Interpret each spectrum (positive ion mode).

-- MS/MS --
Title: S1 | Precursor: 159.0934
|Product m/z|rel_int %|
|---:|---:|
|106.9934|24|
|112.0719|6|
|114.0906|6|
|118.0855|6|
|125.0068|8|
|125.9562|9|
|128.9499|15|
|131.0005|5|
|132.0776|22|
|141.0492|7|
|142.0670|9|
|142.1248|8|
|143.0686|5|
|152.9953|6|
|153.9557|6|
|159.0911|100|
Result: Losses from the precursor: NH3 to 142.0670. RT = 0.9 min

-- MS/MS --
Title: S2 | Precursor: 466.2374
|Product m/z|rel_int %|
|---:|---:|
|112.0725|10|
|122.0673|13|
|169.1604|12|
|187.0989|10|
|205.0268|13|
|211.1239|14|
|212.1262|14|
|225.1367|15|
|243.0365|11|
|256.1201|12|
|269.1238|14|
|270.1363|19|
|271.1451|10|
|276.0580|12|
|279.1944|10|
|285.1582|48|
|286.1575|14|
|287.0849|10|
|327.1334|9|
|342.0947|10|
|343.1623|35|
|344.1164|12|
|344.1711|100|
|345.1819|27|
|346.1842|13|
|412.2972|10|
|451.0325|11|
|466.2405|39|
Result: Unknown. RT = 3.3 min

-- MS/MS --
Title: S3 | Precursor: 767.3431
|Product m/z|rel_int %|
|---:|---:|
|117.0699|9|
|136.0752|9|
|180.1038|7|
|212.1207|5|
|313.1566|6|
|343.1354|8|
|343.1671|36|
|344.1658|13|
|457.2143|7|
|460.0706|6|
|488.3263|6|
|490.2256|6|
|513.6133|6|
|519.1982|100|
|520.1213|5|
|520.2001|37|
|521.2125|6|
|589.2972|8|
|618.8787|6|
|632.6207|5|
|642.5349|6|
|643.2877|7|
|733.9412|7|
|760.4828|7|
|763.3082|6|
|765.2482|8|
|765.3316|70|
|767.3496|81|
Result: Low-mass fragments fit 136.0752 C8H10NO+, 117.0699 C9H9+. RT = 3.4 min

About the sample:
Sample origin: Homo sapiens
Acquired on: impact
Preparation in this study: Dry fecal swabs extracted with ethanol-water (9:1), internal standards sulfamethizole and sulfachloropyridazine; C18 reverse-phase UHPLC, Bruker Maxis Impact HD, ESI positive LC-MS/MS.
This injection: time: day 6; extract: ethanol-water (9:1); material: feces; method: C18 reverse phase, ESI positive, Maxis Impact HD; clinical group: healthy
Study: Malawi Legume Study
Tags: Stool, metabolomics
